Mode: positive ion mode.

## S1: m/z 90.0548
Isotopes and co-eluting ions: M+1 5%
• 44.0494 (9999) C2H6N+ (CH2O2 lost)
• 72.0806 (318)
• 90.0552 (531) C3H8NO2+ (precursor)
Assignment: Tentatively Alanine, CC(N)C(=O)O (C3H7NO2, [M+H]+). Retention 1008 s. Energy setting: 50.
Possible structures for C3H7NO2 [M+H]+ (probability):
Alanine, CC(N)C(=O)O: 0.51
Sarcosine, CNCC(=O)O: 0.13
something else: 0.36

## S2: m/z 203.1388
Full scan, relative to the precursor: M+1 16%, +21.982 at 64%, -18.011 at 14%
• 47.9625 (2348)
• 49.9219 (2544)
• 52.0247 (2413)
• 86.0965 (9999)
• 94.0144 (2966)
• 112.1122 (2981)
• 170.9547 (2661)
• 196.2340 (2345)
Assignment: Ion formula probably C9H19N2O3+. Much of the strong signal is not assigned to this ion. Retention 1009 s. Energy setting: 50.

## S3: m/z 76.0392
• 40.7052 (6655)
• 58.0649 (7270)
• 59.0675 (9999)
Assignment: Ion formula probably C2H6NO2+. Much of the strong signal is not assigned to this ion. Retention 1009 s. Energy setting: 50.

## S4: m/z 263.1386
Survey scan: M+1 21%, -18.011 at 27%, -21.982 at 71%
• 56.2786 (411)
• 57.7269 (414)
• 70.0651 (9999) C4H8N+
• 92.6368 (461)
• 120.9086 (481)
• 179.6578 (353)
• 199.5616 (405)
• 228.4169 (2519)
Assignment: C14H19N2O3+; most likely C14H18N2O3 as [M+H]+. No structure assigned. This scan alone may not settle the call. Retention 1009 s. Energy setting: 50.

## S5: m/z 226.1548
• 65.9702 (2993)
• 70.0653 (9999) C4H8N+
• 84.0808 (4409) C5H10N+
• 105.1178 (2868)
• 125.0715 (9760) C6H9N2O+
• 153.1106 (2910)
• 209.1282 (9818) C11H17N2O2+ (NH3 lost)
• 220.9811 (5849)
Assignment: C11H20N3O2+; most likely C11H19N3O2 as [M+H]+. No structure assigned. The spectrum may be mixed. Retention 1010 s. Energy setting: 50.
Possible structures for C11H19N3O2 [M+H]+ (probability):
NCCCCC1NC(=O)C2CCCN2C1=O: 0.30
something else: 0.70

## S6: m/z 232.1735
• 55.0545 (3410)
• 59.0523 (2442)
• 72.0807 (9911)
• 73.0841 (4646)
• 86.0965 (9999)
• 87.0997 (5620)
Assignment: [M+H]+ of C11H22N2O3; a weak lead is ValylIsoleucine, CCC(C)C(NC(=O)C(N)C(C)C)C(=O)O or something close to it. What was isolated is the M+1 isotope of that ion. Retention 1010 s. Energy setting: 50.

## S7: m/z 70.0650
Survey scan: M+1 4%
• 41.0385 (52) C3H5+ (CH3N lost)
• 43.0541 (109) C3H7+ (HCN lost)
• 68.0494 (75)
• 70.0650 (9999) C4H8N+ (precursor)
Assignment: The ion is C4H8N+. Retention 1010 s. Energy setting: 50.

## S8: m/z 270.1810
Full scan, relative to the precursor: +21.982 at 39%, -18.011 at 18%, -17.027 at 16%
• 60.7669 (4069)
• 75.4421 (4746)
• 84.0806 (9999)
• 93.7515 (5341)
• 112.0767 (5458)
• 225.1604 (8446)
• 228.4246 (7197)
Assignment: The ion is C13H24N3O3+. This scan alone may not settle the call. Retention 1011 s. Energy setting: 50.

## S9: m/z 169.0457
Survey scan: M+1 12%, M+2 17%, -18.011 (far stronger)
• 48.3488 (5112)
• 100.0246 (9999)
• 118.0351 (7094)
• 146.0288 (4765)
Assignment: Likely magnesium adduct ion: MgC5H9N2O3+. Retention 1012 s. Energy setting: 50.

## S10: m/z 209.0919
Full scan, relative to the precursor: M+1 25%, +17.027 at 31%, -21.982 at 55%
• 53.2729 (1854)
• 66.2734 (1883)
• 66.2810 (1926)
• 70.0652 (9999) C4H8N+
• 75.2817 (1876)
• 84.0442 (6005) C4H6NO+
• 87.3983 (1869)
• 150.5448 (1907)
• 181.0972 (4375) C9H13N2O2+ (CO lost)
Assignment: The ion is C10H13N2O3+. Class: Carboxylic acids and derivatives. Retention 1013 s. Energy setting: 50.
Possible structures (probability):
1,7-diazatricyclo[7.3.0.03,7]dodecane-2,6,8-trione, O=C1C2CCC(=O)N2C(=O)C2CCCN12 as [M+H]+: 0.21
Cyclo(Pro-Glu), O=C(O)CCC1NC(=O)C2CCCN2C1=O as [M+H-H2O]+: 0.10
PyroGlu-Pro, O=C1CCC(C(=O)N2CCCC2C(=O)O)N1 as [M+H-H2O]+: 0.06
something else: 0.63

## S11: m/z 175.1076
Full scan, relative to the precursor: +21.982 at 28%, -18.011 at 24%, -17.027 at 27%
• 45.1620 (2474)
• 47.4770 (2883)
• 70.0651 (9999) C4H8N+
• 84.0806 (8695) C5H10N+ (C2H5NO3 lost)
• 92.7410 (2883)
• 94.6858 (3276)
• 112.0762 (7470) C6H10NO+ (CH5NO2 lost)
• 163.4013 (4228)
Assignment: The ion is C7H15N2O3+. Retention 1013 s. Energy setting: 50.
Possible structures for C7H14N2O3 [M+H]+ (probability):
N-epsilon-Formyl-L-lysine, NC(CCCCNC=O)C(=O)O: 0.20
something else: 0.80

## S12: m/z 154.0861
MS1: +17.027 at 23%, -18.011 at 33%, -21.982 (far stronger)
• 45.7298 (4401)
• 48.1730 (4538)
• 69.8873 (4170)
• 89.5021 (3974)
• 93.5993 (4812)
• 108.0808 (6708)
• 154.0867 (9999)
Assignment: The ion is C8H12NO2+. This scan alone may not settle the call. Much of the strong signal is not assigned to this ion. Retention 1013 s. Energy setting: 50.

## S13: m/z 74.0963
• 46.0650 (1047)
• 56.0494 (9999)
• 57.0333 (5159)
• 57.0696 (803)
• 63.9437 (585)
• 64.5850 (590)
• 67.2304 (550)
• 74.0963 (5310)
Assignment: C4H12N+; most likely C4H11N as [M+H]+. No structure assigned. The spectrum may be mixed. Retention 1013 s. Energy setting: 50.

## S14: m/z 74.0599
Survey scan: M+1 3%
• 41.8514 (508)
• 43.4605 (509)
• 43.9734 (543)
• 45.3498 (514)
• 47.4919 (568)
• 56.0493 (9999) C3H6N+ (H2O lost)
• 57.0333 (4697) C3H5O+ (NH3 lost)
• 63.6557 (592)
• 74.0600 (8627) C3H8NO+ (precursor)
Assignment: The ion is C3H8NO+. Retention 1013 s. Energy setting: 50.
Possible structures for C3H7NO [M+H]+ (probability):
2-aminoprop-2-en-1-ol, C=C(N)CO: 0.28
Propanamide, CCC(N)=O: 0.12
Aminoacetone, CC(=O)CN: 0.10
N-Methylacetamide, CNC(C)=O: 0.09
something else: 0.41

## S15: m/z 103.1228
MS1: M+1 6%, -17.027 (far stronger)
• 62.0810 (1324)
• 81.2053 (1086)
• 86.0964 (9999) C5H12N+ (NH3 lost)
Assignment: C5H15N2+; most likely C5H14N2 as [M+H]+. No structure assigned. Class: Organonitrogen compounds. Retention 1013 s. Energy setting: 50.
Possible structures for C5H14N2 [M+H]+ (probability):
Cadaverine, NCCCCCN: 0.08
Dimethylaminopropylamine, CN(C)CCCN: 0.05
N-Isopropylethylenediamine, CC(C)NCCN: 0.04
N'-methyl-N'-propan-2-ylmethanediamine, CC(C)N(C)CN: 0.03
something else: 0.80

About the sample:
MS platform: Thermo Orbitrap Exploris 240
Run type: pooled QC
Run details: material: Bacterial cells
Data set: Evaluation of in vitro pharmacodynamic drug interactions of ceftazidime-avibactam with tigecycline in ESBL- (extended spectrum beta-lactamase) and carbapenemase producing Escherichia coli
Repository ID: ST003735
